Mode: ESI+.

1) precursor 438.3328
over 60%: 438.3334 [C24H44N3O4+ precursor], 392.3269 [C23H42N3O2+ (CH2O2 lost)]. 25 to 60%: 110.0715 [C5H8N3+], 393.3317. 5 to 25%: 394.3392, 156.0764 [C6H10N3O2+], 377.3201. up to 5%: 184.0737, 95.0608 [C5H7N2+], 149.0130, 97.0752.
Result: Tentative composition C24H44N3O4+. Class: Carboxylic acids and derivatives. Eluted at 6.4 min.
Candidates for C24H43N3O4 [M+H]+, with the chance of each: CCCCCCCCCCCCCCCCC(O)C(=O)NC(Cc1cnc[nH]1)C(=O)O (in silico) 15% | something else 85%

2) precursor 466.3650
over 60%: 466.3657 [C26H48N3O4+ precursor], 420.3598 [C25H46N3O2+ (CH2O2 lost)]. 5 to 25%: 421.3626, 110.0727, 156.0758, 422.3730, 405.3424. up to 5%: 184.0713, 423.3757, 157.0823.
Result: Likely formula C26H47N3O4 ([M+H]+, ion C26H48N3O4+). Class: Carboxylic acids and derivatives. Eluted at 7.0 min.
Candidates for C26H47N3O4 [M+H]+, with the chance of each: CCCCCCCCCCCCCCCCCC(O)CC(=O)NC(Cc1cnc[nH]1)C(=O)O (in silico) 19% | something else 81%

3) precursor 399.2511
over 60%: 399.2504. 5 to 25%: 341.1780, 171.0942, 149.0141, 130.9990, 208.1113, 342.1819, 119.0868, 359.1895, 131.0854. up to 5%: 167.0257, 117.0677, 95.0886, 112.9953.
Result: The ion is C23H36NaO4+. Another ion of the same compound would help confirm this. Eluted at 7.7 min.

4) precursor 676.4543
over 60%: 287.1853 [C15H27O5+]. 25 to 60%: 231.1589 [C12H23O4+]. 5 to 25%: 149.1311, 288.1884, 349.1410 [C15H26O7P+], 213.1487 [C12H21O3+], 167.1423, 390.2762 [C20H41NO4P+], 535.4338, 195.1413, 536.4346 [C32H58NO5+], 289.1855, 184.0734, 97.0653 [C6H9O+], 95.0862 [C7H11+], 83.0871, 232.1565.
Result: Tentative composition C35H67NO9P+. This scan alone may not settle the call. Eluted at 8.4 min.

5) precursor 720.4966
over 60%: 385.2737. 5 to 25%: 386.2789, 336.2318, 579.4808 [C39H63O3+], 251.2361, 359.2561, 238.2504. up to 5%: 131.0873, 105.0714, 107.0861 [C8H11+], 580.4795, 121.1024 [C9H13+], 387.2916 [C25H39O3+], 119.0824, 256.2600, 81.0709, 252.2388, 135.1145.
Result: Tentative composition C41H71NO7P+. Another ion of the same compound would help confirm this. Eluted at 10.3 min.

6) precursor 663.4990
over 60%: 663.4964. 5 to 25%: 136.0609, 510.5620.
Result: Tentative composition C36H72O8P+. This scan alone may not settle the call. Eluted at 11.6 min.

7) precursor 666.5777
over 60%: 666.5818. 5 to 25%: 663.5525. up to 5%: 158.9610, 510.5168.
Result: Likely inorganic or metal-containing ion. This scan alone may not settle the call. Eluted at 12.7 min.

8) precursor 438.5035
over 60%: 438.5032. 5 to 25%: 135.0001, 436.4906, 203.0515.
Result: Tentative composition C30H64N+. Eluted at 12.7 min.

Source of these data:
Source given for the study: food metagenome
Acquired on: maXis
Method: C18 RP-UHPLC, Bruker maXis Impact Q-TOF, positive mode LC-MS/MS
Extract: ethanol
Material: food and beverage
Study: Global Foodomics dataset 3500
